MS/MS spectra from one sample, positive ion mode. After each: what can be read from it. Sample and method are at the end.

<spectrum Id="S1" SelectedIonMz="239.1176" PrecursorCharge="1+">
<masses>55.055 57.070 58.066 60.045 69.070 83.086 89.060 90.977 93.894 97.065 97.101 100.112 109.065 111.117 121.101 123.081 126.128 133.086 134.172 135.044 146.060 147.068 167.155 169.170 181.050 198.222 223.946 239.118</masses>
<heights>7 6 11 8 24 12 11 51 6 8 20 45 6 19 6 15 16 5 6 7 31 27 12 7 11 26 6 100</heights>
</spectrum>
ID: Ion formula probably C15H15N2O+. The call may need more than this one scan. RT 6.1 min.

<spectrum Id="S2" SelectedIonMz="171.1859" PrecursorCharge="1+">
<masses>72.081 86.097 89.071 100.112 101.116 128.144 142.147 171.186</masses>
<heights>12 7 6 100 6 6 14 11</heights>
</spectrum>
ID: C10H23N2+; most likely C10H22N2 as [M+H]+. No structure assigned. RT 6.2 min.
Candidates for C10H22N2 [M+H]+, with the chance of each: 0.15 N,N,N',N'-tetraethylethene-1,2-diamine, CCN(C=CN(CC)CC)CC; 0.85 something else
Assigned peaks: 72.081 C4H10N+ (C6H13N lost); 86.097 C5H12N+ (C5H11N lost); 100.112 C6H14N+ (C4H9N lost); 128.144 C8H18N+ (C2H5N lost); 171.186 precursor

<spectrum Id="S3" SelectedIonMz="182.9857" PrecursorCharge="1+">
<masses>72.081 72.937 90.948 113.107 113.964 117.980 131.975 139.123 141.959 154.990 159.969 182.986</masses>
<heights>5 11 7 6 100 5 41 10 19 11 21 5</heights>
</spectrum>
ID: Likely inorganic or metal-containing ion. RT 6.2 min.

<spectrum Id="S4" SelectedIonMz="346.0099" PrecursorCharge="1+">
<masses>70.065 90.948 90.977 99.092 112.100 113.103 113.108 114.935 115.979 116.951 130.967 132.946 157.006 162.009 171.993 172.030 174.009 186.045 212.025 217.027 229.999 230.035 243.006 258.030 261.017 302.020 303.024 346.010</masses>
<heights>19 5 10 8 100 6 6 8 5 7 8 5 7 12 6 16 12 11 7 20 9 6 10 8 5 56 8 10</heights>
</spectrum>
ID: Precursor loses CO2 to 302.020. Fragments with one fitting formula: 113.108 C6H13N2+, 99.092 C5H11N2+, 70.065 C4H8N+. Often a marker: 70.065 (proline immonium); isomers are possible. RT 6.2 min.

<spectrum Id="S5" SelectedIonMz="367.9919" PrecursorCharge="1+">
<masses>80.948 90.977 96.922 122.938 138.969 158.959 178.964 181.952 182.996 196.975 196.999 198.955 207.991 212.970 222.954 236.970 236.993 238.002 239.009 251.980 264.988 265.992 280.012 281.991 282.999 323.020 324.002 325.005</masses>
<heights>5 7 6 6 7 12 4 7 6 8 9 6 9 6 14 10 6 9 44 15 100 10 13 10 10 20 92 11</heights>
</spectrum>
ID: Likely metal adduct ion. RT 6.3 min.

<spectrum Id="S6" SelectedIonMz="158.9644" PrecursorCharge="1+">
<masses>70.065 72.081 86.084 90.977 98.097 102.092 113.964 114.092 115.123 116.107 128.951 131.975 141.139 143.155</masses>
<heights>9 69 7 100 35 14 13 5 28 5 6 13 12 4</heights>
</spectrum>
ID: Likely inorganic or metal-containing ion. A better scan would help confirm this. RT 6.3 min.

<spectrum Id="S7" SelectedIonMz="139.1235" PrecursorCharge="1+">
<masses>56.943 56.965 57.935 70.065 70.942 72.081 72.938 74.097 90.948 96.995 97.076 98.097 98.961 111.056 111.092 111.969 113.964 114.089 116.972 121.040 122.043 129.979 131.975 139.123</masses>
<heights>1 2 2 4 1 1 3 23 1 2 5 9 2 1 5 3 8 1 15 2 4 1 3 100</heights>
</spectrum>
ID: Ion formula probably C8H15N2+. The call may need more than this one scan. RT 6.3 min.
Assigned peaks: 70.065 C4H8N+ (C4H7N lost); 72.081 C4H10N+ (C4H5N lost); 74.097 C4H12N+ (C4H3N lost); 97.076 C5H9N2+ (C3H6 lost); 98.097 C6H12N+ (C2H3N lost); 111.092 C6H11N2+ (C2H4 lost); 139.123 precursor

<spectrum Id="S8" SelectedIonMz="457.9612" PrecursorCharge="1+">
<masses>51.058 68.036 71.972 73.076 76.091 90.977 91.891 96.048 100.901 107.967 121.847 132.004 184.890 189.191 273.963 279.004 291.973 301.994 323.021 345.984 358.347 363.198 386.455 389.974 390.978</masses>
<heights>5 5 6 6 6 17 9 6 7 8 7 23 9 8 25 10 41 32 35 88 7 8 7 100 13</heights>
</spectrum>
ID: Likely inorganic or metal-containing ion. RT 6.4 min.

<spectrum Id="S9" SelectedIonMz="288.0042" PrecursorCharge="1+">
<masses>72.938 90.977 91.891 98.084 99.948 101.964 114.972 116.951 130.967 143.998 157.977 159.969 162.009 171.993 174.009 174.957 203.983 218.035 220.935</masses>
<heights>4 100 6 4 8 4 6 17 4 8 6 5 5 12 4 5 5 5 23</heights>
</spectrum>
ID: Likely inorganic or metal-containing ion. RT 6.4 min.

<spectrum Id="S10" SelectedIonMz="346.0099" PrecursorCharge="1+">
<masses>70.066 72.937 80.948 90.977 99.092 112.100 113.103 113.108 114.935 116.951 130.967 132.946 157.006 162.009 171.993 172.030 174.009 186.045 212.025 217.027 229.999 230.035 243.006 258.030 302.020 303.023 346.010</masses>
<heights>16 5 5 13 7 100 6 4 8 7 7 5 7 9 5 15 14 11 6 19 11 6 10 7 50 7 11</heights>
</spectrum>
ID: Precursor loses CO2 to 302.020. Fragments with one fitting formula: 99.092 C5H11N2+, 70.066 C4H8N+. Often a marker: 70.066 (proline immonium); isomers are possible. RT 6.4 min.

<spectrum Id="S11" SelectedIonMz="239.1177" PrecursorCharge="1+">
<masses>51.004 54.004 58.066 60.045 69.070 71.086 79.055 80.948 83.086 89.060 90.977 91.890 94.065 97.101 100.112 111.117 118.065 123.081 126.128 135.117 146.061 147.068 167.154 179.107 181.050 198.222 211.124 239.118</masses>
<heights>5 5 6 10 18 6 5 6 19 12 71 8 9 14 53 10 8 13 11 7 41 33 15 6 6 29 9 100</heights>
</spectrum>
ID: Ion formula probably C15H15N2O+. The call may need more than this one scan. RT 6.3 min.

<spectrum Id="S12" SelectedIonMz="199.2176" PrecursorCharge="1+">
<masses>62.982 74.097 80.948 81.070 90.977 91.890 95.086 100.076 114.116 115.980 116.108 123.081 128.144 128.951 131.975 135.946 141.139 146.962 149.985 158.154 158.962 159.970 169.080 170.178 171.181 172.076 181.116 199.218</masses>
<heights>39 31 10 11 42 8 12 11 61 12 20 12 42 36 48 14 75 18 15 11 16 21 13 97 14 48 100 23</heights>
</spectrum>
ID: Fragments with one fitting formula: 141.139 C8H17N2+, 128.144 C8H18N+, 74.097 C4H12N+. RT 6.3 min.

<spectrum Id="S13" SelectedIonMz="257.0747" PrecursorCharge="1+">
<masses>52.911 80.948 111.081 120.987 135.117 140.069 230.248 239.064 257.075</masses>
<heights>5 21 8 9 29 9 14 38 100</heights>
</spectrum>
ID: Composition C8H14N2NaO6+; not identified further. This ion alone may not settle the call. RT 6.4 min.

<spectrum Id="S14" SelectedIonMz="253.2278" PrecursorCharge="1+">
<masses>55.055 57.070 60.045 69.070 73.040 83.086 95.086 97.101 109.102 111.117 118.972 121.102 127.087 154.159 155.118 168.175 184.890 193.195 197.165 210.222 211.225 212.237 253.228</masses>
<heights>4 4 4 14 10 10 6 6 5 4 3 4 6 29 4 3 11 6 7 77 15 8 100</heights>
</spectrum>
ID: Ion formula probably C15H29N2O+. RT 6.2 min.
Assigned peaks: 55.055 C4H7+ (C11H22N2O lost); 57.070 C4H9+ (C11H20N2O lost); 60.045 C2H6NO+ (C13H23N lost); 69.070 C5H9+ (C10H20N2O lost); 73.040 C2H5N2O+ (C13H24 lost); 83.086 C6H11+ (C9H18N2O lost); 95.086 C7H11+ (C8H18N2O lost); 97.101 C7H13+ (C8H16N2O lost); 109.102 C8H13+ (C7H16N2O lost); 111.117 C8H15+ (C7H14N2O lost); 121.102 C9H13+ (C6H16N2O lost); 127.087 C6H11N2O+ (C9H18 lost); 154.159 C10H20N+ (C5H9NO lost); 155.118 C8H15N2O+ (C7H14 lost); 168.175 C11H22N+ (C4H7NO lost); 193.195 C14H25+ (CH4N2O lost); 197.165 C11H21N2O+ (C4H8 lost); 210.222 C14H28N+ (HNCO lost); 253.228 precursor

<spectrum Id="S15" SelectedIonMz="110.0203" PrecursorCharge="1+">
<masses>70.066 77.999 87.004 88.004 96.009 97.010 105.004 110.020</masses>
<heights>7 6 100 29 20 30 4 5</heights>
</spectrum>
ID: Likely magnesium adduct ion: MgC2H4N3O+. RT 6.2 min.

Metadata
Organism: Rattus norvegicus
Mass spectrometer: Q Exactive
Sex: male
Study: Nicotine Feeding Response Metabolomics
Repository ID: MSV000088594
